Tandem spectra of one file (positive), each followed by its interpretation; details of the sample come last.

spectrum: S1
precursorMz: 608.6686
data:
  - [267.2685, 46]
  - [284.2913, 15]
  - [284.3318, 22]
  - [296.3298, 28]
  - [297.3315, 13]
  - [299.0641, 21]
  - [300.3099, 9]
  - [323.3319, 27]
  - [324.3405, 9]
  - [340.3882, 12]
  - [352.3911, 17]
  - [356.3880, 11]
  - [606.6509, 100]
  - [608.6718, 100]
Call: Best ion formula, uncertain: C41H86NO+. Retention time: 529 s.

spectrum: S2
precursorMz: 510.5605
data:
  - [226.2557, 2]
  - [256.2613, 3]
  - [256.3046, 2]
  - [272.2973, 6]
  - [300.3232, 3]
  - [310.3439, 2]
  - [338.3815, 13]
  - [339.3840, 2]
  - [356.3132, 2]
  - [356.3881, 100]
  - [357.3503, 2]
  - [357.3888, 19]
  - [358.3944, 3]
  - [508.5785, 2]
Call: Best ion formula, uncertain: C34H72NO+. Retention time: 674 s.
Annotated peaks: 272.2973 = C17H38NO+; 338.3815 = C23H48N+; 356.3881 = C23H50NO+

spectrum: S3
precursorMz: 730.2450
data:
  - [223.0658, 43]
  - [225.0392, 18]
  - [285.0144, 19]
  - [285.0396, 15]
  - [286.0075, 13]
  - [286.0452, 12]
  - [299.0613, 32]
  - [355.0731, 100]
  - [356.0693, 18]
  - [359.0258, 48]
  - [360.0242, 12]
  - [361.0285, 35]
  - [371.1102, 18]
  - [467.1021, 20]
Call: Reads as siloxane background ion. Retention time: 517 s.

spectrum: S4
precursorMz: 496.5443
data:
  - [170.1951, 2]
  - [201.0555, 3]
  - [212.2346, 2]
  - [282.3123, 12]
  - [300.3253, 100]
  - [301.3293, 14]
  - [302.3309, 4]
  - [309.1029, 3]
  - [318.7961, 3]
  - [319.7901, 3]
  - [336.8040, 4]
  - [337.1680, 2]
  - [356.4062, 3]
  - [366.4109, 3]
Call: Ion formula C33H70NO+; adduct and structure open. This scan alone may not settle the call. Retention time: 617 s.
Annotated peaks: 300.3253 = C19H42NO+

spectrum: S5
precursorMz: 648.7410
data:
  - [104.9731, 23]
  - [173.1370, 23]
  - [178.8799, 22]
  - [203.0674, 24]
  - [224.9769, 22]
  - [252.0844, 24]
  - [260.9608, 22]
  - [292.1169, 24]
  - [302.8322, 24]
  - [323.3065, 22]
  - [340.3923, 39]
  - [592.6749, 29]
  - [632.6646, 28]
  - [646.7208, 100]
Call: Best ion formula, uncertain: C45H94N+. This scan alone may not settle the call. Retention time: 524 s.

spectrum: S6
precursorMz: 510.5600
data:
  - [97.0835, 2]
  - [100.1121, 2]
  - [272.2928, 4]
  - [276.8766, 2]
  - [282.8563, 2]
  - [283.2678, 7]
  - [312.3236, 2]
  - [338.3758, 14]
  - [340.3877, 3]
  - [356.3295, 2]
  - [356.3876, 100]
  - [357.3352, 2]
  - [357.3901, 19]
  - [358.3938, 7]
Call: Formula candidates: C34H72NO+ 0.19. Retention time: 641 s.

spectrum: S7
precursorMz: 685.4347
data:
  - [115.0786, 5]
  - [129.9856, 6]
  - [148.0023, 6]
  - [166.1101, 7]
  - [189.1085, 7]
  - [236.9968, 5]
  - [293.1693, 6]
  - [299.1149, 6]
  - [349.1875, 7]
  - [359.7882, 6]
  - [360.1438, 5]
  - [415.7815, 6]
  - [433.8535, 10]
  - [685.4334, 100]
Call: Ion formula C42H63NaO4P+; adduct and structure open. Another ion of the same compound would help confirm this. Retention time: 495 s.

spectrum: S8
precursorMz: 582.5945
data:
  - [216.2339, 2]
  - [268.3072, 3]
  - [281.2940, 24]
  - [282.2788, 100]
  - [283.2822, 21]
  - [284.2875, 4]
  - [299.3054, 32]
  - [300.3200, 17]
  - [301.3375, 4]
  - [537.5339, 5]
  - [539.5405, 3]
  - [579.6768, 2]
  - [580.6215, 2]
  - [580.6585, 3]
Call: Tentatively N-[2-(hexadecanoylamino)ethyl]octadecanamide, CCCCCCCCCCCCCCCCCC(=O)NCCNC(=O)CCCCCCCCCCCCCCC or a related isomer (C36H72N2O2, [M+NH4]+). This scan alone may not settle the call. Retention time: 623 s.
Candidates for C36H72N2O2 [M+NH4]+, with the chance of each: N-[2-(hexadecanoylamino)ethyl]octadecanamide, CCCCCCCCCCCCCCCCCC(=O)NCCNC(=O)CCCCCCCCCCCCCCC (0.65); not listed (0.35)
Annotated peaks: 282.2788 = C18H36NO+; 299.3054 = C18H39N2O+; 537.5339 = C34H69N2O2+ (loss of C2H7N)

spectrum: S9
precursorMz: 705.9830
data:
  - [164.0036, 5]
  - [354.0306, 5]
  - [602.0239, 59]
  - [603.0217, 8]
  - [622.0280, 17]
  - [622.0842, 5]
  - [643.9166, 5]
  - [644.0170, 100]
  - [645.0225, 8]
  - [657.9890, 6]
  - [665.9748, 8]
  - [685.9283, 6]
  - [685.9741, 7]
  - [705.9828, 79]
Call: Not annotated. Retention time: 799 s.

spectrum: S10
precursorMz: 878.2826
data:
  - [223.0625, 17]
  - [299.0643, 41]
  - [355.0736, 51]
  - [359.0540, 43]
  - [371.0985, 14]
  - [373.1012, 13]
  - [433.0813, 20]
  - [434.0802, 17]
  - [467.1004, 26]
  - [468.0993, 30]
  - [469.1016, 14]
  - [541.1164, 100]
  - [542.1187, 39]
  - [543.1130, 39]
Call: Reads as siloxane background ion. This scan alone may not settle the call. Retention time: 565 s.

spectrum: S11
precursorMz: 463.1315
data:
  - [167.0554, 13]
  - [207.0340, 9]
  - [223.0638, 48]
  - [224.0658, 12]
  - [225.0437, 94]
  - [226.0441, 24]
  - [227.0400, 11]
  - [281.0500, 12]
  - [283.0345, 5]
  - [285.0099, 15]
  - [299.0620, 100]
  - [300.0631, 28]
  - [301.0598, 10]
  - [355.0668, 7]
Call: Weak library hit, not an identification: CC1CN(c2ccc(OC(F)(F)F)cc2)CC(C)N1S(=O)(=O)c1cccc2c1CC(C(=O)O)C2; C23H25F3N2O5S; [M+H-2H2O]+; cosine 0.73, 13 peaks. Retention time: 427 s.

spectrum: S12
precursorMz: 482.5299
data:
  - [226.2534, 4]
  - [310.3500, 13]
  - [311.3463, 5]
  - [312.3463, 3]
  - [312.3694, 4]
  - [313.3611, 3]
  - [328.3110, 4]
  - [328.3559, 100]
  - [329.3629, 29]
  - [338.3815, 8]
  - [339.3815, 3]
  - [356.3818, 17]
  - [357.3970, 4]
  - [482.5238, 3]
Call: Best ion formula, uncertain: C32H68NO+. This scan alone may not settle the call. Retention time: 622 s.

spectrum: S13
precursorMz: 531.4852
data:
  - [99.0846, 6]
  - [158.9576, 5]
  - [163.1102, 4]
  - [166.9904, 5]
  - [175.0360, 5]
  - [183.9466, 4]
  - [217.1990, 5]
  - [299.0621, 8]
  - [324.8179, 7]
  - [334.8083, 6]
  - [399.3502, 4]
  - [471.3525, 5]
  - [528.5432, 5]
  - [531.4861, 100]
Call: Ion formula C32H64N2NaO2+; adduct and structure open. Another ion of the same compound would help confirm this. Retention time: 579 s.

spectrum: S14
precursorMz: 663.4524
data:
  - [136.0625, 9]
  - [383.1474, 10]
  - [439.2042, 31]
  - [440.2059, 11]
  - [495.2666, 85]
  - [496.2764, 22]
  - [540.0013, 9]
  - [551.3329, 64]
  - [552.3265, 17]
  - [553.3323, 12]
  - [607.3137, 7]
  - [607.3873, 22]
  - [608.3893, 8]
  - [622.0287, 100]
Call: Ion formula C42H64O4P+; adduct and structure open. Class: Organic phosphoric acids and derivatives. Retention time: 501 s.
Annotated peaks: 439.2042 = C26H32O4P+; 495.2666 = C30H40O4P+; 496.2764 = C30H41O4P+•; 551.3329 = C34H48O4P+

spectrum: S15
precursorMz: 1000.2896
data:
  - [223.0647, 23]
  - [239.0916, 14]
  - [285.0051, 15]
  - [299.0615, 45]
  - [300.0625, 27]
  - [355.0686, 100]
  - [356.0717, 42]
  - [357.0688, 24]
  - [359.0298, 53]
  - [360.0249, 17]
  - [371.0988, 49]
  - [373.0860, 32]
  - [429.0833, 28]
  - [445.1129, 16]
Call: Reads as siloxane background ion. Retention time: 625 s.

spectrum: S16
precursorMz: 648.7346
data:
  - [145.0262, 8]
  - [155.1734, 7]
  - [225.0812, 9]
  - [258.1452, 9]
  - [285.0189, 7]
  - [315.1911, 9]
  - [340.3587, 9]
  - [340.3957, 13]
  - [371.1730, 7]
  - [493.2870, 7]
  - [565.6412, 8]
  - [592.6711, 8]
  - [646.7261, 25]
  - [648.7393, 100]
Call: Best ion formula, uncertain: C45H94N+. This scan alone may not settle the call. Retention time: 551 s.

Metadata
Instrument: maXis
Method: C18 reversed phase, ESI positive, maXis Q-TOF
Run type: blank
Project: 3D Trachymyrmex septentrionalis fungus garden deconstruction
